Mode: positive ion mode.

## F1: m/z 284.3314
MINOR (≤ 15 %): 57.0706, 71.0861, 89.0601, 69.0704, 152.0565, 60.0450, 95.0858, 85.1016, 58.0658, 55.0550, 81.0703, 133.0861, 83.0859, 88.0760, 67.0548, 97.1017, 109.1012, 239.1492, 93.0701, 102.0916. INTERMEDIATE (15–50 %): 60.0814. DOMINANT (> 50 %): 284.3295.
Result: Tentative formulas, best first: C19H42N+ (74% of fragment height). If C19H42N+: assigned ions: 97.1017 C7H13+, 85.1016 C6H13+, 83.0859 C6H11+, 71.0861 C5H11+, 69.0704 C5H9+, 60.0814 C3H10N+, 58.0658 C3H8N+, 57.0706 C4H9+, 55.0550 C4H7+. Retention 3.4 min.

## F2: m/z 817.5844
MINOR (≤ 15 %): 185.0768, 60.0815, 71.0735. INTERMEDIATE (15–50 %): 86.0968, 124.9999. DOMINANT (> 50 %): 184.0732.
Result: Low-mass fragments fit 86.0968 C5H12N+, 60.0815 C3H10N+. Retention 3.4 min.

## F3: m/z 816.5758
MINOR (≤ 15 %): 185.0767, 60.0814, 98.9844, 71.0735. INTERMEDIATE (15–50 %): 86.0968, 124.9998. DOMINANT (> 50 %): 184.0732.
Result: Ion formula probably C44H83NO10P+. Class: Glycerophospholipids. Retention 3.4 min.
Peak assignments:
  184.0732 C5H15NO4P+
  124.9998 C2H6O4P+
  86.0968 C5H12N+
  60.0814 C3H10N+

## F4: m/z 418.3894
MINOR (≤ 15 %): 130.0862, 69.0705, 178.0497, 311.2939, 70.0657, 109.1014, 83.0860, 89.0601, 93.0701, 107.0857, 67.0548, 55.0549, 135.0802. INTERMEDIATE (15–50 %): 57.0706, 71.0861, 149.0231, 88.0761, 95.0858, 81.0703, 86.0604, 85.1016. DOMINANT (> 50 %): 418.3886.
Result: Ion formula probably C24H52NO4+. Another ion of the same compound would help confirm this. Retention 3.4 min.
Peak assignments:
  418.3886 precursor
  135.0802 C9H11O+
  130.0862 C6H12NO2+
  109.1014 C8H13+
  107.0857 C8H11+
  95.0858 C7H11+
  93.0701 C7H9+
  88.0761 C4H10NO+
  86.0604 C4H8NO+
  85.1016 C6H13+
  83.0860 C6H11+
  81.0703 C6H9+
  71.0861 C5H11+
  70.0657 C4H8N+
  69.0705 C5H9+
  67.0548 C5H7+
  57.0706 C4H9+
  55.0549 C4H7+

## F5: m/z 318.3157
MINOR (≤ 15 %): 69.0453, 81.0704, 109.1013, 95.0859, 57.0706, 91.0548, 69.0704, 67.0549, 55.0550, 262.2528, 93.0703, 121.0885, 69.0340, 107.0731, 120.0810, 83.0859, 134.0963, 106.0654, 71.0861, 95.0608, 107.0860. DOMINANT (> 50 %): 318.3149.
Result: Ion formula probably C22H40N+. Another ion of the same compound would help confirm this. Retention 3.4 min.
Peak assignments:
  318.3149 precursor
  262.2528 C18H32N+
  134.0963 C9H12N+
  121.0885 C8H11N+•
  120.0810 C8H10N+
  109.1013 C8H13+
  107.0860 C8H11+
  107.0731 C7H9N+•
  106.0654 C7H8N+
  95.0859 C7H11+
  93.0703 C7H9+
  91.0548 C7H7+
  83.0859 C6H11+
  81.0704 C6H9+
  71.0861 C5H11+
  69.0704 C5H9+
  67.0549 C5H7+
  57.0706 C4H9+
  55.0550 C4H7+

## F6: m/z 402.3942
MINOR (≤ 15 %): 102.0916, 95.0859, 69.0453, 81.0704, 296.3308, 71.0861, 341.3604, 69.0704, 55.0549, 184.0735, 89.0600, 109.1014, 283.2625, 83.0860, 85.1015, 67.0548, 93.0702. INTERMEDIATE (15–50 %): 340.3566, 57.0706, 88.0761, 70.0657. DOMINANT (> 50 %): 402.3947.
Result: Ion formula probably C24H52NO3+. Retention 3.4 min.
Peak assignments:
  402.3947 precursor
  296.3308 C20H42N+
  109.1014 C8H13+
  102.0916 C5H12NO+
  95.0859 C7H11+
  93.0702 C7H9+
  88.0761 C4H10NO+
  85.1015 C6H13+
  83.0860 C6H11+
  81.0704 C6H9+
  71.0861 C5H11+
  70.0657 C4H8N+
  69.0704 C5H9+
  67.0548 C5H7+
  57.0706 C4H9+
  55.0549 C4H7+
Ranked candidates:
  0.05 2-[2-(2-hydroxyethoxy)ethyl-octadecylamino]ethanol, CCCCCCCCCCCCCCCCCCN(CCO)CCOCCO as [M+H]+
  0.04 10-hydroxytetracosanoic acid, CCCCCCCCCCCCCCC(O)CCCCCCCCC(=O)O as [M+NH4]+
  0.04 12-hydroxytetracosanoic acid, CCCCCCCCCCCCC(O)CCCCCCCCCCC(=O)O as [M+NH4]+
  0.87 something else

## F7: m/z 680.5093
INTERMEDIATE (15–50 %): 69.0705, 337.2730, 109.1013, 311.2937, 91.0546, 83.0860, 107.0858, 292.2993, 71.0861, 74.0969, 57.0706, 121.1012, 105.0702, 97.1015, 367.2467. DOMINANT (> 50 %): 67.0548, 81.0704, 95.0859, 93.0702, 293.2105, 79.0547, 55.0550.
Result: Ion formula probably C39H70NO8+. Retention 3.4 min.
Peak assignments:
  337.2730 C21H37O3+
  293.2105 C18H29O3+
  292.2993 C20H38N+
  121.1012 C9H13+
  109.1013 C8H13+
  107.0858 C8H11+
  105.0702 C8H9+
  97.1015 C7H13+
  95.0859 C7H11+
  93.0702 C7H9+
  91.0546 C7H7+
  83.0860 C6H11+
  81.0704 C6H9+
  79.0547 C6H7+
  71.0861 C5H11+
  69.0705 C5H9+
  67.0548 C5H7+
  57.0706 C4H9+
  55.0550 C4H7+

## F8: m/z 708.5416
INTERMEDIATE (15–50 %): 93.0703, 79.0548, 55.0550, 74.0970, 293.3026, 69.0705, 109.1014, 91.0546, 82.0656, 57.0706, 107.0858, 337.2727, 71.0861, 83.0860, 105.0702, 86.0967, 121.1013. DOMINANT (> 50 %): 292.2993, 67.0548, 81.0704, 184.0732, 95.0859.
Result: Tentative formulas, best first: C41H74NO8+ (91% of fragment height). The first would be C41H73NO8 as [M+H]+. If C41H74NO8+: fragment formulas: 292.2993 C20H38N+, 121.1013 C9H13+, 109.1014 C8H13+, 107.0858 C8H11+, 105.0702 C8H9+, 95.0859 C7H11+, 93.0703 C7H9+, 91.0546 C7H7+, 86.0967 C5H12N+, 83.0860 C6H11+, 82.0656 C5H8N+, 81.0704 C6H9+, 79.0548 C6H7+, 74.0970 C4H12N+, 71.0861 C5H11+, 69.0705 C5H9+, 67.0548 C5H7+, 57.0706 C4H9+, 55.0550 C4H7+. Retention 3.4 min.

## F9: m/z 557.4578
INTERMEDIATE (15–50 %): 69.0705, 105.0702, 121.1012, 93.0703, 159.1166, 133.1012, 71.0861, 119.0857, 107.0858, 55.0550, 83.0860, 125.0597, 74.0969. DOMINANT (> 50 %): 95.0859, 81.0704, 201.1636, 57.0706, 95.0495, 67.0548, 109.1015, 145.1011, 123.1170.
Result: Ion formula probably C36H61O4+. Retention 3.5 min.
Peak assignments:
  201.1636 C15H21+
  159.1166 C12H15+
  145.1011 C11H13+
  133.1012 C10H13+
  125.0597 C7H9O2+
  123.1170 C9H15+
  121.1012 C9H13+
  119.0857 C9H11+
  109.1015 C8H13+
  107.0858 C8H11+
  105.0702 C8H9+
  95.0859 C7H11+
  95.0495 C6H7O+
  93.0703 C7H9+
  83.0860 C6H11+
  81.0704 C6H9+
  71.0861 C5H11+
  69.0705 C5H9+
  67.0548 C5H7+
  57.0706 C4H9+
  55.0550 C4H7+

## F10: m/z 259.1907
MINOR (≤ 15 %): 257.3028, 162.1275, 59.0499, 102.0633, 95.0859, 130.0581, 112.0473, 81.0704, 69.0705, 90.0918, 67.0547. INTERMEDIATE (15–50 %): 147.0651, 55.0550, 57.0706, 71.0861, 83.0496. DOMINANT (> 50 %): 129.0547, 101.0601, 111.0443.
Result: [M+H]+ of C14H26O4; probably Mono(2-ethylhexyl) adipate, CCCCC(CC)COC(=O)CCCCC(=O)O or a near isomer. Retention 3.5 min.
Peak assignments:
  147.0651 C6H11O4+
  129.0547 C6H9O3+
  111.0443 C6H7O2+
  101.0601 C5H9O2+
  95.0859 C7H11+
  83.0496 C5H7O+
  81.0704 C6H9+
  71.0861 C5H11+
  59.0499 C3H7O+
  57.0706 C4H9+
  55.0550 C4H7+
Ranked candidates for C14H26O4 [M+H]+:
  0.40 Mono(2-ethylhexyl) adipate, CCCCC(CC)COC(=O)CCCCC(=O)O
  0.04 Diisobutyl adipate, CC(C)COC(=O)CCCCC(=O)OCC(C)C
  0.56 something else

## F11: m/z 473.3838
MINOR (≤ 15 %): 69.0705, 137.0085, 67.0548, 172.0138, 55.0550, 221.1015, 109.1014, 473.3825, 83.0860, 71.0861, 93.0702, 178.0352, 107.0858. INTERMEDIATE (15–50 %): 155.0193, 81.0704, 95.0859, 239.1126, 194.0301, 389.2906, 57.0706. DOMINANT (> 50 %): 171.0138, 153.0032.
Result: Low-mass fragments fit 109.1014 C8H13+, 107.0858 C8H11+, 95.0859 C7H11+, 93.0702 C7H9+, 83.0860 C6H11+, 81.0704 C6H9+, 71.0861 C5H11+, 69.0705 C5H9+, 67.0548 C5H7+, 57.0706 C4H9+, 55.0550 C4H7+. Retention 3.5 min.

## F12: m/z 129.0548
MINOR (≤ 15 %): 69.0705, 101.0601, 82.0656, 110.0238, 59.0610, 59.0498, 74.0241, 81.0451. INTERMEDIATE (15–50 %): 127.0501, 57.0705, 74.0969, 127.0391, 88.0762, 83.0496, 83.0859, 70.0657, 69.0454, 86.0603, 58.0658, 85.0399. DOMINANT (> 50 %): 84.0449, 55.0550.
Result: Precursor loses CO to 101.0601, CH2O2 to 83.0496, C2H2O3 to 55.0550. Low-mass fragments fit 127.0391 C6H7O3+, 101.0601 C5H9O2+, 85.0399 C3H5N2O+, 84.0449 C4H6NO+, 83.0496 C5H7O+, 81.0451 C4H5N2+, 74.0241 C2H4NO2+, 69.0705 C5H9+, 69.0454 C3H5N2+, 59.0610 C2H7N2+, 59.0498 C3H7O+, 57.0705 C4H9+, 55.0550 C4H7+. Commonly read as 84.0449 (glutamate or glutamine fragment), though other structures fit. Retention 3.5 min.

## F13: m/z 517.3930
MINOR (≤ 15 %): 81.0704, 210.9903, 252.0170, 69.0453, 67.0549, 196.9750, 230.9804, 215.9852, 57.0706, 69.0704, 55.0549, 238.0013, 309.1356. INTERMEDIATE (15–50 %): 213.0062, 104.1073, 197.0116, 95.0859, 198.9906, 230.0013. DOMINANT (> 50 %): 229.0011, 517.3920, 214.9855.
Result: Low-mass fragments fit 104.1073 C5H14NO+, 95.0859 C7H11+, 81.0704 C6H9+, 69.0704 C5H9+, 69.0453 C3H5N2+, 67.0549 C5H7+, 57.0706 C4H9+, 55.0549 C4H7+. Commonly read as 104.1073 (choline), though other structures fit. Retention 3.5 min.

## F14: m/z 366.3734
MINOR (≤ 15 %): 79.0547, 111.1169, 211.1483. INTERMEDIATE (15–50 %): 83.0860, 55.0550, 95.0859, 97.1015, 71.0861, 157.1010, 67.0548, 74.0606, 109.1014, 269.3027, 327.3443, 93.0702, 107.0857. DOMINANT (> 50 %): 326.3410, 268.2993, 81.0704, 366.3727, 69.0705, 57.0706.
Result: Ion formula probably C24H48NO+. Retention 3.5 min.
Peak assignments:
  366.3727 precursor
  268.2993 C18H38N+
  111.1169 C8H15+
  109.1014 C8H13+
  107.0857 C8H11+
  97.1015 C7H13+
  95.0859 C7H11+
  93.0702 C7H9+
  83.0860 C6H11+
  81.0704 C6H9+
  79.0547 C6H7+
  74.0606 C3H8NO+
  71.0861 C5H11+
  69.0705 C5H9+
  67.0548 C5H7+
  57.0706 C4H9+
  55.0550 C4H7+

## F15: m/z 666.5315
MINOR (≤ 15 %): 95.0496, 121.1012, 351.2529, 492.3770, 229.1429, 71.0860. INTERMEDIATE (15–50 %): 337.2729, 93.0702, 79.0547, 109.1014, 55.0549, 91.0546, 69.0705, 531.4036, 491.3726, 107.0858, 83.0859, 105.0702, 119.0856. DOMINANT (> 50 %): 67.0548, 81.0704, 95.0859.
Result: Low-mass fragments fit 121.1012 C9H13+, 119.0856 C9H11+, 109.1014 C8H13+, 107.0858 C8H11+, 105.0702 C8H9+, 95.0859 C7H11+, 95.0496 C6H7O+, 93.0702 C7H9+, 91.0546 C7H7+, 83.0859 C6H11+, 81.0704 C6H9+, 79.0547 C6H7+, 71.0860 C5H11+, 69.0705 C5H9+, 67.0548 C5H7+, 55.0549 C4H7+. Commonly read as 91.0546 (benzyl or tropylium), though other structures fit. Retention 3.6 min.

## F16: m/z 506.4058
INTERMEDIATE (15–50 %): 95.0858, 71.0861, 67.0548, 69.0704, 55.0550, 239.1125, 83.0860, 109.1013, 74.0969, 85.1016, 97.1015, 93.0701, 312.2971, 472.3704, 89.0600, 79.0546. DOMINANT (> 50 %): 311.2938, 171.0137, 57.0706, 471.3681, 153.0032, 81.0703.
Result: Ion formula probably C27H56NO7+. Retention 3.6 min.
Peak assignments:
  471.3681 C27H51O6+
  239.1125 C9H19O7+
  153.0032 C3H5O7+
  109.1013 C8H13+
  97.1015 C7H13+
  95.0858 C7H11+
  93.0701 C7H9+
  85.1016 C6H13+
  83.0860 C6H11+
  81.0703 C6H9+
  79.0546 C6H7+
  74.0969 C4H12N+
  71.0861 C5H11+
  69.0704 C5H9+
  67.0548 C5H7+
  57.0706 C4H9+
  55.0550 C4H7+

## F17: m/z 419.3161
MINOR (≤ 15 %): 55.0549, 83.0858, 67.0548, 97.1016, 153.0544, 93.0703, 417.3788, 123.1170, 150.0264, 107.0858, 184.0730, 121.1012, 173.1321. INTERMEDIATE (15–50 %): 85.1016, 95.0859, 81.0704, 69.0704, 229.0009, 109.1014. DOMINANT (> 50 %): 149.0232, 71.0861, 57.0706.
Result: Tentatively Diisononyl phthalate, CC(C)CCCCCCOC(=O)c1ccccc1C(=O)OCCCCCCC(C)C or a related isomer (C26H42O4, [M+H]+). Retention 3.6 min.
Peak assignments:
  173.1321 C13H17+
  153.0544 C8H9O3+
  149.0232 C8H5O3+
  123.1170 C9H15+
  121.1012 C9H13+
  109.1014 C8H13+
  107.0858 C8H11+
  97.1016 C7H13+
  95.0859 C7H11+
  93.0703 C7H9+
  85.1016 C6H13+
  83.0858 C6H11+
  81.0704 C6H9+
  71.0861 C5H11+
  69.0704 C5H9+
  67.0548 C5H7+
  57.0706 C4H9+
  55.0549 C4H7+
Ranked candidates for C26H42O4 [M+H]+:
  0.59 Diisononyl phthalate, CC(C)CCCCCCOC(=O)c1ccccc1C(=O)OCCCCCCC(C)C
  0.04 Bis(3,5,5-trimethylhexyl) phthalate, CC(CCOC(=O)c1ccccc1C(=O)OCCC(C)CC(C)(C)C)CC(C)(C)C
  0.37 something else

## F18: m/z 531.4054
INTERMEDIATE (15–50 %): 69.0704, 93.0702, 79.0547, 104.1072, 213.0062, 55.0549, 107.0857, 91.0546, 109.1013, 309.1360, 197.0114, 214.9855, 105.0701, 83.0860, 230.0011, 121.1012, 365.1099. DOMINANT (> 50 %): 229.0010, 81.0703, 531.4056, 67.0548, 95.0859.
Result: Composition C33H55O5+; not identified further. Retention 3.6 min.
Peak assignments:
  531.4056 precursor
  121.1012 C9H13+
  109.1013 C8H13+
  107.0857 C8H11+
  105.0701 C8H9+
  95.0859 C7H11+
  93.0702 C7H9+
  91.0546 C7H7+
  83.0860 C6H11+
  81.0703 C6H9+
  79.0547 C6H7+
  69.0704 C5H9+
  67.0548 C5H7+
  55.0549 C4H7+

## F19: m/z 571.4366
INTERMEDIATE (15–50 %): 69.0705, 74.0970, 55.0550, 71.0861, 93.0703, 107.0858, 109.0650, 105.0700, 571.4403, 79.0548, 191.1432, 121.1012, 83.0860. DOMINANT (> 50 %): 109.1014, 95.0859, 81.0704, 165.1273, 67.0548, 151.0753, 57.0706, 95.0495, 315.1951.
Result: Ion formula probably C36H59O5+. Retention 3.6 min.
Peak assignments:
  571.4403 precursor
  315.1951 C20H27O3+
  191.1432 C13H19O+
  165.1273 C11H17O+
  151.0753 C9H11O2+
  121.1012 C9H13+
  109.1014 C8H13+
  109.0650 C7H9O+
  107.0858 C8H11+
  105.0700 C8H9+
  95.0859 C7H11+
  95.0495 C6H7O+
  93.0703 C7H9+
  83.0860 C6H11+
  81.0704 C6H9+
  79.0548 C6H7+
  71.0861 C5H11+
  69.0705 C5H9+
  67.0548 C5H7+
  57.0706 C4H9+
  55.0550 C4H7+

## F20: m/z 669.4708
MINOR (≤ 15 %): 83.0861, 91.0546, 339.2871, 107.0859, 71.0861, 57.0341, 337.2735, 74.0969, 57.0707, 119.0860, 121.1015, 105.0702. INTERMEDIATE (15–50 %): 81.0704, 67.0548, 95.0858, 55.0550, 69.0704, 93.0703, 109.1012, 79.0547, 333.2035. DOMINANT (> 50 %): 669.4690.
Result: Ion formula probably C39H66NaO7+. Retention 3.7 min.
Peak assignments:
  669.4690 precursor
  339.2871 C19H40NaO3+
  333.2035 C18H30NaO4+
  121.1015 C9H13+
  119.0860 C9H11+
  109.1012 C8H13+
  107.0859 C8H11+
  105.0702 C8H9+
  95.0858 C7H11+
  93.0703 C7H9+
  91.0546 C7H7+
  83.0861 C6H11+
  81.0704 C6H9+
  79.0547 C6H7+
  71.0861 C5H11+
  69.0704 C5H9+
  67.0548 C5H7+
  57.0707 C4H9+
  57.0341 C3H5O+
  55.0550 C4H7+

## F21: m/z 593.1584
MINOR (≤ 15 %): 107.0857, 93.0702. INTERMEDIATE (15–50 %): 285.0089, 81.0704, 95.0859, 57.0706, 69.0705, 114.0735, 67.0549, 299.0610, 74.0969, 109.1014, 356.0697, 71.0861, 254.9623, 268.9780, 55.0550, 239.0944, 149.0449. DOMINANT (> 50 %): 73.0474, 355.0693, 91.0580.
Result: Low-mass fragments fit 149.0449 C5H9O5+, 109.1014 C8H13+, 107.0857 C8H11+, 95.0859 C7H11+, 93.0702 C7H9+, 81.0704 C6H9+, 74.0969 C4H12N+, 71.0861 C5H11+, 69.0705 C5H9+, 67.0549 C5H7+, 57.0706 C4H9+, 55.0550 C4H7+. Retention 3.7 min.

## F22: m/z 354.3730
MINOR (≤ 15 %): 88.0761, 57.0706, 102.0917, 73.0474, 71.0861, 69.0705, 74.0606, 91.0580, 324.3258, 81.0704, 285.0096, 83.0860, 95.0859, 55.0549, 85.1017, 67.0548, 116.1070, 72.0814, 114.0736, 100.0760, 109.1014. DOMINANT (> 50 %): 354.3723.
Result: C23H48NO+; most likely C23H47NO as [M+H]+. No structure assigned. Retention 3.7 min.
Peak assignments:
  354.3723 precursor
  324.3258 C21H42NO+
  116.1070 C6H14NO+
  109.1014 C8H13+
  102.0917 C5H12NO+
  100.0760 C5H10NO+
  95.0859 C7H11+
  88.0761 C4H10NO+
  85.1017 C6H13+
  83.0860 C6H11+
  81.0704 C6H9+
  74.0606 C3H8NO+
  72.0814 C4H10N+
  71.0861 C5H11+
  69.0705 C5H9+
  67.0548 C5H7+
  57.0706 C4H9+
  55.0549 C4H7+
Ranked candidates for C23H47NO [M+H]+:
  0.43 tricosanamide, CCCCCCCCCCCCCCCCCCCCCCC(N)=O
  0.57 something else

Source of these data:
Instrument: Q Exactive Plus
Preparation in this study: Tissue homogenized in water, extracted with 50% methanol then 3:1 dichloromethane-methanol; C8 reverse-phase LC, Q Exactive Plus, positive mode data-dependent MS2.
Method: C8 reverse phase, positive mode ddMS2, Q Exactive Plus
Run type: standard
Title: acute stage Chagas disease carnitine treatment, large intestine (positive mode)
